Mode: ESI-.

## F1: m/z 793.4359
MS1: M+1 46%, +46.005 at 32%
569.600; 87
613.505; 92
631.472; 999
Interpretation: Composition C42H65O14-; not identified further. This scan alone may not settle the call. Some main peaks are unassigned, so the spectrum may be mixed. tR 3713 s. Collision energy 35.

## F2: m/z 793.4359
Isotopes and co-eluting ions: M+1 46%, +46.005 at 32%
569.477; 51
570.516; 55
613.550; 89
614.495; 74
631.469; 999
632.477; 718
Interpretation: Composition C42H65O14-; not identified further. This scan alone may not settle the call. Some main peaks are unassigned, so the spectrum may be mixed. tR 3713 s. Collision energy 35.

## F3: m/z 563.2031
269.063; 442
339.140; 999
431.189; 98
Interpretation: Unknown. The spectrum may be mixed. tR 3714 s. Collision energy 35.

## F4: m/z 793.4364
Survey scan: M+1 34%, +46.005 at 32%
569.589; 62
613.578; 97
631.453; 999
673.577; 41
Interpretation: Composition C42H65O14-; not identified further. This scan alone may not settle the call. tR 3716 s. Collision energy 35.

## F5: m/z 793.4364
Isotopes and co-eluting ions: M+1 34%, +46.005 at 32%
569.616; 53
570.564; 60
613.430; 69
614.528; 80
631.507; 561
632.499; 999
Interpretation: Composition C42H65O14-; not identified further. This scan alone may not settle the call. Some main peaks are unassigned, so the spectrum may be mixed. tR 3716 s. Collision energy 35.

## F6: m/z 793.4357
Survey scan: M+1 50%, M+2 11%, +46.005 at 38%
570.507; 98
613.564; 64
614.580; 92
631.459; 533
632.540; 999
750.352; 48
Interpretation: Composition C42H65O14-; not identified further. This scan alone may not settle the call. Some main peaks are unassigned, so the spectrum may be mixed. tR 3719 s. Collision energy 35.

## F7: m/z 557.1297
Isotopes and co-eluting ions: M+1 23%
472.154; 78
514.111; 999 "C25H22O12-•"
Interpretation: Likely formula C27H26O13 ([M-H]-, ion C27H25O13-). This scan alone may not settle the call. Estimated probability 0.70. tR 3719 s. Collision energy 35.

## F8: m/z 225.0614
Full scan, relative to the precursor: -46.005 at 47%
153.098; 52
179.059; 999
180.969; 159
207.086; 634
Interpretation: Best ion formula, uncertain: C7H13O8-. tR 3721 s. Collision energy 35.

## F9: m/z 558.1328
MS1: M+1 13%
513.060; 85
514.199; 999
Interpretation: Best ion formula, uncertain: C27H25O13-. What was isolated is the M+1 isotope of that ion. tR 3723 s. Collision energy 35.

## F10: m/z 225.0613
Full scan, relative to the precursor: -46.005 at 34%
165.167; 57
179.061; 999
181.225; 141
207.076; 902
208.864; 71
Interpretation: Best ion formula, uncertain: C7H13O8-. Some main peaks are unassigned, so the spectrum may be mixed. tR 3724 s. Collision energy 35.

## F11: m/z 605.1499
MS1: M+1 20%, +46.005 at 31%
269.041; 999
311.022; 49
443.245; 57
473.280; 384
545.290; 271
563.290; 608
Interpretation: Composition C28H29O15-; not identified further. This scan alone may not settle the call. Some main peaks are unassigned, so the spectrum may be mixed. tR 3726 s. Collision energy 35.

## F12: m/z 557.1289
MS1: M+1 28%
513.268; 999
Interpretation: Best ion formula, uncertain: C27H25O13-. This scan alone may not settle the call. Some main peaks are unassigned, so the spectrum may be mixed. tR 3730 s. Collision energy 35.

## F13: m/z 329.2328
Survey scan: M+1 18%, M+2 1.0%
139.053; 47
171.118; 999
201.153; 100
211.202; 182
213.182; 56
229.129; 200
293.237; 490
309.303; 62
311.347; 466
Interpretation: Best ion formula, uncertain: C18H33O5-. Some main peaks are unassigned, so the spectrum may be mixed. tR 3733 s. Collision energy 35.

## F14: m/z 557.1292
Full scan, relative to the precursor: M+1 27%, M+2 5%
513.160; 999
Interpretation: Best ion formula, uncertain: C27H25O13-. This scan alone may not settle the call. Some main peaks are unassigned, so the spectrum may be mixed. tR 3733 s. Collision energy 35.

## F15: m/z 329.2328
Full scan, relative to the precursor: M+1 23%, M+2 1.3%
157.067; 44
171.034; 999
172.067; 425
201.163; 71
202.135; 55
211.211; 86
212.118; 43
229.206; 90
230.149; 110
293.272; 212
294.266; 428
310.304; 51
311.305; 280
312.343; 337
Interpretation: Best ion formula, uncertain: C18H33O5-. This scan alone may not settle the call. Some main peaks are unassigned, so the spectrum may be mixed. tR 3736 s. Collision energy 35.

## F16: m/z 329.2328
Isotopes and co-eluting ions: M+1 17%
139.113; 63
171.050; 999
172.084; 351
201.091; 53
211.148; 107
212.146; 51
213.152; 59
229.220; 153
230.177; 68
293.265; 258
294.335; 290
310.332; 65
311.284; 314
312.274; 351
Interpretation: Best ion formula, uncertain: C18H33O5-. Some main peaks are unassigned, so the spectrum may be mixed. tR 3738 s. Collision energy 35.

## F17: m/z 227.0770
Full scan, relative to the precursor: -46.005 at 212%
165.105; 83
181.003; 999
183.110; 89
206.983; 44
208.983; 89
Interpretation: Composition C7H15O8-; not identified further. Another ion of the same compound would help confirm this. Some main peaks are unassigned, so the spectrum may be mixed. tR 3739 s. Collision energy 35.

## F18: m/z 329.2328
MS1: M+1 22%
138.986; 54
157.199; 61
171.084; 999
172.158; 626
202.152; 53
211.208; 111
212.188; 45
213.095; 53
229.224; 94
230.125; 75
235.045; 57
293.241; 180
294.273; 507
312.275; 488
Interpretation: Best ion formula, uncertain: C18H33O5-. This scan alone may not settle the call. Some main peaks are unassigned, so the spectrum may be mixed. tR 3741 s. Collision energy 35.

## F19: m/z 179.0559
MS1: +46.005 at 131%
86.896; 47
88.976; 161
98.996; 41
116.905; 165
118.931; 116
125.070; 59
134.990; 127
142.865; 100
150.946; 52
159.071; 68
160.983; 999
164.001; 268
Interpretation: Best ion formula, uncertain: C6H11O6-. Some main peaks are unassigned, so the spectrum may be mixed. tR 3741 s. Collision energy 35.

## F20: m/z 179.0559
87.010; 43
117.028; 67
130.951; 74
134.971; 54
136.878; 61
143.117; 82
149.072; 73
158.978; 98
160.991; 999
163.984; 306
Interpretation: Best ion formula, uncertain: C6H11O6-. This scan alone may not settle the call. Some main peaks are unassigned, so the spectrum may be mixed. The spectrum may be mixed. tR 3744 s. Collision energy 35.

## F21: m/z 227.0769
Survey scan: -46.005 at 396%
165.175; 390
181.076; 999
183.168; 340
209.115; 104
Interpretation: Best ion formula, uncertain: C7H15O8-. Some main peaks are unassigned, so the spectrum may be mixed. tR 3747 s. Collision energy 35.

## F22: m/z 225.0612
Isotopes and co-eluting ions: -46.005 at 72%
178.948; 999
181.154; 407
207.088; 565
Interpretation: Best ion formula, uncertain: C7H13O8-. This scan alone may not settle the call. Some main peaks are unassigned, so the spectrum may be mixed. tR 3749 s. Collision energy 35.

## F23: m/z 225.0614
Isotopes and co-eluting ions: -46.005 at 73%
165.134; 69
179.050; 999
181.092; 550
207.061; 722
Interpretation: Best ion formula, uncertain: C7H13O8-. Some main peaks are unassigned, so the spectrum may be mixed. tR 3752 s. Collision energy 35.

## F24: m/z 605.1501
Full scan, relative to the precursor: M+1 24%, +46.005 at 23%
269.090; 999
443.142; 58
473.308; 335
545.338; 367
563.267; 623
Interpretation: Composition C28H29O15-; not identified further. This scan alone may not settle the call. Some main peaks are unassigned, so the spectrum may be mixed. tR 3754 s. Collision energy 35.

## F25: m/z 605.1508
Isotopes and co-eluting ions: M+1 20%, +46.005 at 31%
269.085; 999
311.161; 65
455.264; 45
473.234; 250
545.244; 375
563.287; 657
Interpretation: Composition C28H29O15-; not identified further. This scan alone may not settle the call. Some main peaks are unassigned, so the spectrum may be mixed. tR 3759 s. Collision energy 35.

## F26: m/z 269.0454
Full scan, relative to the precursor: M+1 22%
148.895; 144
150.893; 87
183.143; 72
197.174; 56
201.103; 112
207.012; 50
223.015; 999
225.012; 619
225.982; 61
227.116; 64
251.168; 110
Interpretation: Composition C15H9O5-; not identified further. This scan alone may not settle the call. Some main peaks are unassigned, so the spectrum may be mixed. tR 3764 s. Collision energy 35.

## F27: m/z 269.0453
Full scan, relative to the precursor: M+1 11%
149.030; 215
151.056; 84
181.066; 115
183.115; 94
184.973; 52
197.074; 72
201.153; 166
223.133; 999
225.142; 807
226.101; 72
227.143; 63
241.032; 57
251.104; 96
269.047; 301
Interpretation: Best ion formula, uncertain: C15H9O5-. Some main peaks are unassigned, so the spectrum may be mixed. tR 3765 s. Collision energy 35.

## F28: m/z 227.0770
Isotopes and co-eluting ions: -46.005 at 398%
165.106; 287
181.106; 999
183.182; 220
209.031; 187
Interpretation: Best ion formula, uncertain: C7H15O8-. Another ion of the same compound would help confirm this. Some main peaks are unassigned, so the spectrum may be mixed. tR 3769 s. Collision energy 35.

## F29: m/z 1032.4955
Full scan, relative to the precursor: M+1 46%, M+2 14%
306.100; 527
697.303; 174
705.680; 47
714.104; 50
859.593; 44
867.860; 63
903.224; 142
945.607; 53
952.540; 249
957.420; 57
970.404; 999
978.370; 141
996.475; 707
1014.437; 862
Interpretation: Losses from the precursor: 2 H2O to 996.475, SO3 to 952.540. tR 3773 s. Collision energy 35.

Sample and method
Listed for the study as a whole: Petroselinum crispum, blank sample
Mass spectrometer: LTQ-FT (Thermo Fisher Scientific)
Sample: cultivar: Paramount; treatment: cultivation shelf grown; organism: Petroselinum crispum
Project: LC-MS analysis of parsley
Repository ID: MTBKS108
